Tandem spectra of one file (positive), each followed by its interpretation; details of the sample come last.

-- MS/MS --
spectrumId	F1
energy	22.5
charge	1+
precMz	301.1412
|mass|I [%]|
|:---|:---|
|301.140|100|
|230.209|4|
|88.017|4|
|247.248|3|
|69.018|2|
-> Composition C16H22NaO4+; not identified further. This ion alone may not settle the call. RT = 2.3 min

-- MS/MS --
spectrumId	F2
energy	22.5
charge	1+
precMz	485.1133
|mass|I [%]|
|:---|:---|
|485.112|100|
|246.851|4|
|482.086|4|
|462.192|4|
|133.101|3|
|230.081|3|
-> Composition C23H21F3N2NaO3S+; not identified further. This ion alone may not settle the call. RT = 2.3 min

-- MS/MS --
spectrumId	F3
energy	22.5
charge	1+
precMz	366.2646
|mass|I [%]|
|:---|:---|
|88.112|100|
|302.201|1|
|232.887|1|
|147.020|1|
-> Best ion formula, uncertain: C21H36NO4+. Estimated probability 0.56. RT = 2.3 min.
Chance of each structure for C21H32O4 [M+NH4]+: CC(=O)C1(O)CCC2C3CCC4CC(O)CCC4(C)C3C(=O)CC21C 0.11 | not listed 0.89
Fragment ions: 88.112: C5H14N+

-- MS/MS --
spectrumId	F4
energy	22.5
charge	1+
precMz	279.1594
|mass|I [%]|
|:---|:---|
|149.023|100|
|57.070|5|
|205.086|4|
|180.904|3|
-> Tentatively Dibutyl phthalate, CCCCOC(=O)c1ccccc1C(=O)OCCCC or a related isomer (C16H22O4, [M+H]+). Class: Benzene and substituted derivatives. Estimated probability 0.57. RT = 2.4 min.
Chance of each structure for C16H22O4 [M+H]+: Dibutyl phthalate, CCCCOC(=O)c1ccccc1C(=O)OCCCC 0.38 | Butyl isobutyl phthalate, CCCCOC(=O)c1ccccc1C(=O)OCC(C)C 0.08 | Octyl hydrogen phthalate, CCCCCCCCOC(=O)c1ccccc1C(=O)O 0.05 | Diisobutyl phthalate, CC(C)COC(=O)c1ccccc1C(=O)OCC(C)C 0.03 | not listed 0.46
Fragment ions: 57.070: C4H9+ | 149.023: C8H5O3+

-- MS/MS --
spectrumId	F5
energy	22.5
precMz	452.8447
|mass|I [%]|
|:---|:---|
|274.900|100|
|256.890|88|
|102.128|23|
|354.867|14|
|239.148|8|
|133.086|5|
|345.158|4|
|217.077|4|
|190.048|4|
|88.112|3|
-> Likely inorganic or metal-containing ion. Estimated probability 0.80. RT = 2.4 min

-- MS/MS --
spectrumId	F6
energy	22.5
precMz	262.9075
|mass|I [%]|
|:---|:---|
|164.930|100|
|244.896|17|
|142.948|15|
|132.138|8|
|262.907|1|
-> Likely inorganic or metal-containing ion. Estimated probability 0.80. RT = 2.4 min

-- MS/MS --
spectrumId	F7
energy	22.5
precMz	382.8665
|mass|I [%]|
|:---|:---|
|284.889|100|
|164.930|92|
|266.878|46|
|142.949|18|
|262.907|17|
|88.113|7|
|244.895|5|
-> Likely inorganic or metal-containing ion. Estimated probability 0.80. RT = 2.4 min

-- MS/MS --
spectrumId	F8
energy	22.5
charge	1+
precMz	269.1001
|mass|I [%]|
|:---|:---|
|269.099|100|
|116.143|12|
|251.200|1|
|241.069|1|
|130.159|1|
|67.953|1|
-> No formula scored well. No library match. RT = 2.4 min

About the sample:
Source: Homo sapiens
MS platform: Thermo Q Exactive Orbitrap
Study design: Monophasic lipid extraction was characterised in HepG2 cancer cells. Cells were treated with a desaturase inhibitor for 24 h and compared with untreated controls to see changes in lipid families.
Time: 24 h
Treatment: untreated control
Strain: HepG2
Material: HepG2 cells
Method: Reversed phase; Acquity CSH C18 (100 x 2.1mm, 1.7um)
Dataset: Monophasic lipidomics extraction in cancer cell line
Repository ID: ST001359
